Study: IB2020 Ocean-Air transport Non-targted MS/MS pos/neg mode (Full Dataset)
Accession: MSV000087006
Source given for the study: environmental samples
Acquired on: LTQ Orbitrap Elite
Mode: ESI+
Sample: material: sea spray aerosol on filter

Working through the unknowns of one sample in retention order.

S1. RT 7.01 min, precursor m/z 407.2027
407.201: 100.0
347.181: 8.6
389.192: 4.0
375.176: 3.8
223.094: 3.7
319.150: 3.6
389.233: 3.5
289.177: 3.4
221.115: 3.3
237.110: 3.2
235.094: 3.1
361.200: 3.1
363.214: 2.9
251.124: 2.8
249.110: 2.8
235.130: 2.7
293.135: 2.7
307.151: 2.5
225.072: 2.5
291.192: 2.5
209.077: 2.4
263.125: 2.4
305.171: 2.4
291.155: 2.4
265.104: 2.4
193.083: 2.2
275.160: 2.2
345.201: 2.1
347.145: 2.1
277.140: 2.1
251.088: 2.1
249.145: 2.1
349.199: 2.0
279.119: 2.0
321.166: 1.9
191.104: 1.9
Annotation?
Ion C20H32NaO7+, likely [M+Na]+ of C20H32O7; structure open.
Fragment ions: 191.104 C10H16NaO2+ | 193.083 C9H14NaO3+ | 209.077 C9H14NaO4+ | 221.115 C11H18NaO3+ | 223.094 C10H16NaO4+ | 225.072 C9H14NaO5+ | 235.094 C11H16NaO4+ | 235.130 C12H20NaO3+ | 237.110 C13H17O4+ | 249.145 C13H22NaO3+ | 251.088 C11H16NaO5+ | 251.124 C12H20NaO4+ | 263.125 C13H20NaO4+ | 265.104 C12H18NaO5+ | 275.160 C15H24NaO3+ | 277.140 C14H22NaO4+ | 279.119 C13H20NaO5+ | 289.177 C16H26NaO3+ | 291.155 C15H24NaO4+ | 291.192 C16H28NaO3+ | 293.135 C14H22NaO5+ | 305.171 C16H26NaO4+ | 307.151 C15H24NaO5+ | 319.150 C16H24NaO5+ | 321.166 C16H26NaO5+ | 345.201 C19H30NaO4+ | 347.145 C17H24NaO6+ | 347.181 C18H28NaO5+ | 349.199 C20H29O5+ | 363.214 C19H32NaO5+ | 375.176 C19H28NaO6+ | 389.192 C20H30NaO6+ | 407.201 C20H32NaO7+ precursor

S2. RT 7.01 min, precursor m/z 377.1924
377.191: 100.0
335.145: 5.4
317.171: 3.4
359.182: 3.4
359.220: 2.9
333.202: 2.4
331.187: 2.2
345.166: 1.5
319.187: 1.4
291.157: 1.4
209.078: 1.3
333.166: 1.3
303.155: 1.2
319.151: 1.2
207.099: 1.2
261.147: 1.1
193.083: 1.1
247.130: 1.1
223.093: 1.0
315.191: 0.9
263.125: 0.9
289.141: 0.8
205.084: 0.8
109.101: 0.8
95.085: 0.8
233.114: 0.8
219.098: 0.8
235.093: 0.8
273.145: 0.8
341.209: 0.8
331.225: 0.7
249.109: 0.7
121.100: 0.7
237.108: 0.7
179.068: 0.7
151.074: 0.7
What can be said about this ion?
Ion formula probably C19H30NaO6+.
Fragment ions: 95.085 C7H11+ | 109.101 C8H13+ | 121.100 C9H13+ | 151.074 C9H11O2+ | 179.068 C8H12NaO3+ | 193.083 C9H14NaO3+ | 207.099 C10H16NaO3+ | 209.078 C9H14NaO4+ | 219.098 C11H16NaO3+ | 223.093 C10H16NaO4+ | 233.114 C12H18NaO3+ | 235.093 C11H16NaO4+ | 237.108 C11H18NaO4+ | 247.130 C13H20NaO3+ | 249.109 C12H18NaO4+ | 261.147 C16H21O3+ | 263.125 C13H20NaO4+ | 273.145 C15H22NaO3+ | 291.157 C15H24NaO4+ | 303.155 C16H24NaO4+ | 315.191 C18H28NaO3+ | 317.171 C17H26NaO4+ | 319.151 C16H24NaO5+ | 319.187 C17H28NaO4+ | 331.187 C18H28NaO4+ | 333.166 C17H26NaO5+ | 333.202 C18H30NaO4+ | 335.145 C16H24NaO6+ | 345.166 C18H26NaO5+ | 359.182 C19H28NaO5+ | 377.191 C19H30NaO6+ precursor

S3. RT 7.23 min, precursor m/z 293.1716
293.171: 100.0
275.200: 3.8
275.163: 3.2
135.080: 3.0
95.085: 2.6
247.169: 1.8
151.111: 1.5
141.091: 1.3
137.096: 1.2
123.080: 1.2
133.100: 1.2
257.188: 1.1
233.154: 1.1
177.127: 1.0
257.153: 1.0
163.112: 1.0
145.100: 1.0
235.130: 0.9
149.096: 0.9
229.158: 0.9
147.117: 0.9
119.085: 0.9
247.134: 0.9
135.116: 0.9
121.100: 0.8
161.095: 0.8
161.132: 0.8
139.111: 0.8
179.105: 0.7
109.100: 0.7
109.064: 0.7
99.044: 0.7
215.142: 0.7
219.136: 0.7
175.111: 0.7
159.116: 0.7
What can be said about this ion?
Ion formula probably C15H26NaO4+. This spectrum alone may not be enough to confirm it.
Fragment ions: 95.085 C7H11+ | 99.044 C5H7O2+ | 109.064 C7H9O+ | 109.100 C8H13+ | 119.085 C9H11+ | 121.100 C9H13+ | 123.080 C8H11O+ | 133.100 C10H13+ | 135.080 C9H11O+ | 135.116 C10H15+ | 137.096 C9H13O+ | 139.111 C9H15O+ | 141.091 C8H13O2+ | 145.100 C11H13+ | 147.117 C11H15+ | 149.096 C10H13O+ | 151.111 C10H15O+ | 159.116 C12H15+ | 161.095 C11H13O+ | 161.132 C12H17+ | 163.112 C11H15O+ | 175.111 C12H15O+ | 177.127 C12H17O+ | 179.105 C11H15O2+ | 215.142 C15H19O+ | 219.136 C14H19O2+ | 235.130 C12H20NaO3+ | 293.171 C15H26NaO4+ precursor

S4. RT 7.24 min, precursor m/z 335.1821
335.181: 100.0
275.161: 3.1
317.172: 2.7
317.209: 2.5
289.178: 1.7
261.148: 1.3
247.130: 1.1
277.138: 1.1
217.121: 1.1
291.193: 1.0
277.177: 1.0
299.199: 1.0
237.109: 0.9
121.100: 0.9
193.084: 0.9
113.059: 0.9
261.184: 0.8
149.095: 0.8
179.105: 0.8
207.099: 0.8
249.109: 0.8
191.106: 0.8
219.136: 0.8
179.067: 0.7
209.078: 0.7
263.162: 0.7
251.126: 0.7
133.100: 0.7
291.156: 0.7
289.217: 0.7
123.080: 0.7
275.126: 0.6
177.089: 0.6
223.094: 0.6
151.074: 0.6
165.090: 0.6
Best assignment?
Ion formula probably C17H28NaO5+.
Fragment ions: 113.059 C6H9O2+ | 121.100 C9H13+ | 123.080 C8H11O+ | 133.100 C10H13+ | 149.095 C10H13O+ | 151.074 C9H11O2+ | 165.090 C10H13O2+ | 179.067 C8H12NaO3+ | 179.105 C11H15O2+ | 191.106 C12H15O2+ | 193.084 C9H14NaO3+ | 207.099 C10H16NaO3+ | 209.078 C9H14NaO4+ | 217.121 C14H17O2+ | 219.136 C14H19O2+ | 223.094 C10H16NaO4+ | 237.109 C11H18NaO4+ | 249.109 C12H18NaO4+ | 261.148 C16H21O3+ | 261.184 C17H25O2+ | 275.161 C15H24NaO3+ | 277.177 C15H26NaO3+ | 291.156 C15H24NaO4+ | 335.181 C17H28NaO5+ precursor

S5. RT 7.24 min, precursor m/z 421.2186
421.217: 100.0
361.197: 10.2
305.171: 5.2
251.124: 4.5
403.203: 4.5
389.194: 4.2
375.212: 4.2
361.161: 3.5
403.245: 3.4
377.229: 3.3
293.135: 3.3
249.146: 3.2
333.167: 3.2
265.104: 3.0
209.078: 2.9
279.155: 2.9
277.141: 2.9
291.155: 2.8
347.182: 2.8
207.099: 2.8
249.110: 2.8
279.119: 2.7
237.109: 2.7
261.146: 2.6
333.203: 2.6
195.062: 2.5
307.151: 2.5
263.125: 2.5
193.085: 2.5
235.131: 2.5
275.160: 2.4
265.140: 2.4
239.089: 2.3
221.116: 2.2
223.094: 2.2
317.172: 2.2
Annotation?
Ion formula probably C21H34NaO7+.
Fragment ions: 193.085 C11H13O3+ | 195.062 C8H12NaO4+ | 207.099 C10H16NaO3+ | 209.078 C9H14NaO4+ | 221.116 C13H17O3+ | 237.109 C11H18NaO4+ | 239.089 C10H16NaO5+ | 249.146 C13H22NaO3+ | 251.124 C12H20NaO4+ | 261.146 C14H22NaO3+ | 263.125 C13H20NaO4+ | 265.104 C12H18NaO5+ | 265.140 C13H22NaO4+ | 275.160 C15H24NaO3+ | 277.141 C14H22NaO4+ | 279.119 C13H20NaO5+ | 279.155 C14H24NaO4+ | 291.155 C15H24NaO4+ | 293.135 C14H22NaO5+ | 305.171 C16H26NaO4+ | 307.151 C15H24NaO5+ | 333.167 C17H26NaO5+ | 333.203 C18H30NaO4+ | 347.182 C18H28NaO5+ | 361.161 C18H26NaO6+ | 361.197 C19H30NaO5+ | 375.212 C20H32NaO5+ | 377.229 C20H34NaO5+ | 421.217 C21H34NaO7+ precursor

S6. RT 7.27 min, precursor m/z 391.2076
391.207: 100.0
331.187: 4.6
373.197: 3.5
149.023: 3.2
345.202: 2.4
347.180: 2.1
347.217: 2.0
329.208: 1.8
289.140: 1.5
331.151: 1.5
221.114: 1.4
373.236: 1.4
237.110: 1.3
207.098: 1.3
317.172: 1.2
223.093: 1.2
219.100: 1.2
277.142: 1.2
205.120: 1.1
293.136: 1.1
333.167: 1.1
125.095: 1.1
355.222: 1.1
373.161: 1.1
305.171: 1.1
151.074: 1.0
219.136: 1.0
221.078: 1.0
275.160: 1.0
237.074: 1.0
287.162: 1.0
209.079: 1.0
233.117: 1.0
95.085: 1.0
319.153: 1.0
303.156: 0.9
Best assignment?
Ion formula probably C20H32NaO6+.
Fragment ions: 95.085 C7H11+ | 125.095 C8H13O+ | 149.023 C8H5O3+ | 151.074 C9H11O2+ | 205.120 C11H18NaO2+ | 207.098 C10H16NaO3+ | 209.079 C9H14NaO4+ | 219.100 C13H15O3+ | 219.136 C12H20NaO2+ | 221.078 C10H14NaO4+ | 221.114 C11H18NaO3+ | 223.093 C10H16NaO4+ | 233.117 C14H17O3+ | 237.074 C12H13O5+ | 237.110 C13H17O4+ | 275.160 C15H24NaO3+ | 277.142 C16H21O4+ | 287.162 C18H23O3+ | 289.140 C15H22NaO4+ | 293.136 C14H22NaO5+ | 303.156 C16H24NaO4+ | 305.171 C16H26NaO4+ | 317.172 C17H26NaO4+ | 329.208 C19H30NaO3+ | 331.151 C17H24NaO5+ | 331.187 C18H28NaO4+ | 345.202 C19H30NaO4+ | 347.217 C19H32NaO4+ | 373.197 C20H30NaO5+ | 391.207 C20H32NaO6+ precursor

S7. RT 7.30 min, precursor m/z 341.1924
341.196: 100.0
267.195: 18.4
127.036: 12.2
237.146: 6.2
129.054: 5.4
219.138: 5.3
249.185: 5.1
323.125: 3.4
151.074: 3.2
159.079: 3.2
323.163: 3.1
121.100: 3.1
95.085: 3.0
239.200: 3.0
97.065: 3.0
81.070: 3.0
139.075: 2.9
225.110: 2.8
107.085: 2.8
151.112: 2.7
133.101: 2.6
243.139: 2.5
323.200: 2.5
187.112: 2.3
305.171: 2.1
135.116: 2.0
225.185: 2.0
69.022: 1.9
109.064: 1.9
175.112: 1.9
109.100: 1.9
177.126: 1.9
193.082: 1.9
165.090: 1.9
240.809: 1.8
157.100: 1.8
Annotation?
Neutral losses: 2 H2O to 305.171. Low-mass fragments fit 151.112 C10H15O+, 139.075 C8H11O2+, 133.101 C10H13+, 129.054 C6H9O3+, 121.100 C9H13+, 109.100 C8H13+, 107.085 C8H11+, 97.065 C6H9O+, 95.085 C7H11+, 81.070 C6H9+. Candidate ion formulas, none certain: C16H30NaO6+ (87% of fragment height).

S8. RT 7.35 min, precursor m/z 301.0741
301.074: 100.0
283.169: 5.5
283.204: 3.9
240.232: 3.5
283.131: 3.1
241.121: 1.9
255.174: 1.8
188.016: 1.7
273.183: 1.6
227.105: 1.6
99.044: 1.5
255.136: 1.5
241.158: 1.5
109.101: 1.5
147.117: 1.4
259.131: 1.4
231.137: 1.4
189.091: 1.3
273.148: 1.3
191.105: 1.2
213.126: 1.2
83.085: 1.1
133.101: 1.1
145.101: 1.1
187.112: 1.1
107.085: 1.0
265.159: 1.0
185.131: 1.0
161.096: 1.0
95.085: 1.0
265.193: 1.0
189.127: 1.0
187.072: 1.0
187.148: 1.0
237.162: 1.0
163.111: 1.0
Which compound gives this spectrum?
Low-mass fragments fit 163.111 C11H15O+, 147.117 C11H15+, 145.101 C11H13+, 133.101 C10H13+, 109.101 C8H13+, 107.085 C8H11+, 99.044 C5H7O2+, 95.085 C7H11+, 83.085 C6H11+.

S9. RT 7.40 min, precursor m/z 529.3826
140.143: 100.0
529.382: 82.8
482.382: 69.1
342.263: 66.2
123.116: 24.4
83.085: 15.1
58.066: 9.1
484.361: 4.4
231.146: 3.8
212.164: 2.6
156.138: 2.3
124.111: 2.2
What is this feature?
Ion C28H53N2O7+, likely [M+H]+ of C28H52N2O7; structure open.
Fragment ions: 58.066 C3H8N+ | 83.085 C6H11+ | 123.116 C9H15+ | 140.143 C9H18N+ | 342.263 C19H36NO4+ | 484.361 C27H50NO6+ | 529.382 C28H53N2O7+ precursor

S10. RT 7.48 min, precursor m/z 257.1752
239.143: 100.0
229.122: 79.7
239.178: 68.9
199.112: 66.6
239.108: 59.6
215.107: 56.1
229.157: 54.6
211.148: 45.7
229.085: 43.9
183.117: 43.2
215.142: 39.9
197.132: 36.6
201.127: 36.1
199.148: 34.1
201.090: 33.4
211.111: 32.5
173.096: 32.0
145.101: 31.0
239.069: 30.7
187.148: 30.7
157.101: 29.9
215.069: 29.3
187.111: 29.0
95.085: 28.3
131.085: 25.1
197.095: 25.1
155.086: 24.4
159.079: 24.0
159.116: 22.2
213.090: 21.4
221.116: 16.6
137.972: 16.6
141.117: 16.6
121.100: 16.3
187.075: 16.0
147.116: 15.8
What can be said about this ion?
Low-mass fragments fit 95.085 C7H11+.

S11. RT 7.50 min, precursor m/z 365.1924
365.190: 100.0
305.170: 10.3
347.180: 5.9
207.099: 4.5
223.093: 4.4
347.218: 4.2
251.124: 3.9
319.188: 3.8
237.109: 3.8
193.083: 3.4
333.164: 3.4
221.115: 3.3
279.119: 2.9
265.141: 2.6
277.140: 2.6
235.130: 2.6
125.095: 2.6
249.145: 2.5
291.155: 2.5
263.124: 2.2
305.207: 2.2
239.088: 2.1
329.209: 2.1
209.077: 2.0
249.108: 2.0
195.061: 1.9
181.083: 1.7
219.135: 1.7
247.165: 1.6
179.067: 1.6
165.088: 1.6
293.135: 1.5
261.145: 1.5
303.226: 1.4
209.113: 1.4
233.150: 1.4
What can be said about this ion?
Ion formula probably C18H30NaO6+.
Fragment ions: 125.095 C8H13O+ | 165.088 C8H14NaO2+ | 179.067 C8H12NaO3+ | 181.083 C8H14NaO3+ | 193.083 C9H14NaO3+ | 195.061 C8H12NaO4+ | 207.099 C10H16NaO3+ | 209.077 C9H14NaO4+ | 209.113 C10H18NaO3+ | 219.135 C12H20NaO2+ | 223.093 C10H16NaO4+ | 233.150 C13H22NaO2+ | 235.130 C12H20NaO3+ | 237.109 C11H18NaO4+ | 239.088 C10H16NaO5+ | 247.165 C14H24NaO2+ | 249.145 C13H22NaO3+ | 251.124 C12H20NaO4+ | 261.145 C14H22NaO3+ | 263.124 C13H20NaO4+ | 265.141 C13H22NaO4+ | 277.140 C14H22NaO4+ | 279.119 C13H20NaO5+ | 291.155 C15H24NaO4+ | 293.135 C14H22NaO5+ | 305.170 C16H26NaO4+ | 347.180 C18H28NaO5+ | 365.190 C18H30NaO6+ precursor

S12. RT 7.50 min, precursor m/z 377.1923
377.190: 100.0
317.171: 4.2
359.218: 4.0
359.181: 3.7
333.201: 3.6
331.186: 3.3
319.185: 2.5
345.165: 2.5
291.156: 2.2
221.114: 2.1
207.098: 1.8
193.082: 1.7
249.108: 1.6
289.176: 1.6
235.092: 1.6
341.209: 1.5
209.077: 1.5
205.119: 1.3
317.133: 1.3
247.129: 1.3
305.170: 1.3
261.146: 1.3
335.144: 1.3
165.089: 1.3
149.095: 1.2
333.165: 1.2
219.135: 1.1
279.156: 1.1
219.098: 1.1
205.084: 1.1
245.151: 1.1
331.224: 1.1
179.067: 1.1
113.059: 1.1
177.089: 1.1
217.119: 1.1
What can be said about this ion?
Ion formula probably C19H30NaO6+.
Fragment ions: 113.059 C6H9O2+ | 149.095 C10H13O+ | 177.089 C9H14NaO2+ | 179.067 C8H12NaO3+ | 193.082 C9H14NaO3+ | 205.084 C10H14NaO3+ | 205.119 C11H18NaO2+ | 207.098 C10H16NaO3+ | 209.077 C9H14NaO4+ | 217.119 C12H18NaO2+ | 219.098 C11H16NaO3+ | 219.135 C12H20NaO2+ | 221.114 C11H18NaO3+ | 245.151 C14H22NaO2+ | 247.129 C13H20NaO3+ | 249.108 C12H18NaO4+ | 279.156 C14H24NaO4+ | 289.176 C16H26NaO3+ | 291.156 C15H24NaO4+ | 317.171 C17H26NaO4+ | 319.185 C17H28NaO4+ | 331.186 C18H28NaO4+ | 333.165 C17H26NaO5+ | 333.201 C18H30NaO4+ | 335.144 C16H24NaO6+ | 345.165 C18H26NaO5+ | 359.181 C19H28NaO5+ | 377.190 C19H30NaO6+ precursor

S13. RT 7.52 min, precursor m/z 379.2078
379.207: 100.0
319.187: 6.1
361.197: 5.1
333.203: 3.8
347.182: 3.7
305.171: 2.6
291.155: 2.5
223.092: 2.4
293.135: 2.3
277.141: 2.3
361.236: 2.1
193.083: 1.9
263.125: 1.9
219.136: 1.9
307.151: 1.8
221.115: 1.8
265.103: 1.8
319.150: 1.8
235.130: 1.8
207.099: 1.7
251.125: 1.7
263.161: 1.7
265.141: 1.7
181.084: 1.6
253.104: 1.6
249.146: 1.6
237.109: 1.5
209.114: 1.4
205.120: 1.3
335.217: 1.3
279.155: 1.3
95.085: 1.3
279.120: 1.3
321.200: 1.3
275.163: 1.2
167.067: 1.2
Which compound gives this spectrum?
Ion formula probably C19H32NaO6+.
Fragment ions: 95.085 C7H11+ | 167.067 C7H12NaO3+ | 181.084 C8H14NaO3+ | 193.083 C9H14NaO3+ | 207.099 C10H16NaO3+ | 209.114 C10H18NaO3+ | 219.136 C14H19O2+ | 221.115 C11H18NaO3+ | 235.130 C12H20NaO3+ | 237.109 C11H18NaO4+ | 249.146 C13H22NaO3+ | 251.125 C12H20NaO4+ | 253.104 C11H18NaO5+ | 263.125 C13H20NaO4+ | 263.161 C14H24NaO3+ | 265.103 C12H18NaO5+ | 275.163 C17H23O3+ | 279.120 C13H20NaO5+ | 279.155 C14H24NaO4+ | 291.155 C15H24NaO4+ | 293.135 C14H22NaO5+ | 305.171 C16H26NaO4+ | 307.151 C15H24NaO5+ | 319.150 C16H24NaO5+ | 319.187 C17H28NaO4+ | 333.203 C18H30NaO4+ | 335.217 C18H32NaO4+ | 347.182 C18H28NaO5+ | 361.197 C19H30NaO5+ | 379.207 C19H32NaO6+ precursor

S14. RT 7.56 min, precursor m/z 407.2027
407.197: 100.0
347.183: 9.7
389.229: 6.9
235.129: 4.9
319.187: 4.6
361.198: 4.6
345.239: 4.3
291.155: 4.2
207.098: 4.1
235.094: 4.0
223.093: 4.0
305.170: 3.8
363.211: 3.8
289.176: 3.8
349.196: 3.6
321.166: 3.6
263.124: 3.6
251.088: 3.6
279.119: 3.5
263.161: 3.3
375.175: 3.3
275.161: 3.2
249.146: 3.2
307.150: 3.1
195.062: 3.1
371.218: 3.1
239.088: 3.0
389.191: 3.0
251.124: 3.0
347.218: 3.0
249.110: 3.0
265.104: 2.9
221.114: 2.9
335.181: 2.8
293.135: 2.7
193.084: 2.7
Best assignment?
Neutral losses: H2O to 389.191, CH4O to 375.175, CO2 to 363.211, C5H8O4 to 275.161.

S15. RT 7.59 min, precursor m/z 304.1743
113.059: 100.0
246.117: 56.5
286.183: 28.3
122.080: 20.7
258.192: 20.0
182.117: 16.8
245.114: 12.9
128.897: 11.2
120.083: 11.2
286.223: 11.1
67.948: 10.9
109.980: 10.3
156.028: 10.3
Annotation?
Ion formula probably C14H26NO6+. A better scan would help confirm this.

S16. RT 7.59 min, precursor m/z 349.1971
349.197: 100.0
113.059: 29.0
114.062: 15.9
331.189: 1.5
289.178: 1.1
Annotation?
Ion formula probably C18H30NaO5+. A better scan would help confirm this.
Fragment ions: 113.059 C6H9O2+ | 349.197 C18H30NaO5+ precursor
Candidates for C18H30O5 [M+Na]+, with the chance of each: Penisporolide A, CCC(O)CCCCC1CCC2(CC3OC(=O)C(C)(C)C3O2)O1, p=7% | CC1C(O)C=C2CCCCC2C1CCC(O)CC(O)CC(=O)O, p=4% | not listed, p=89%
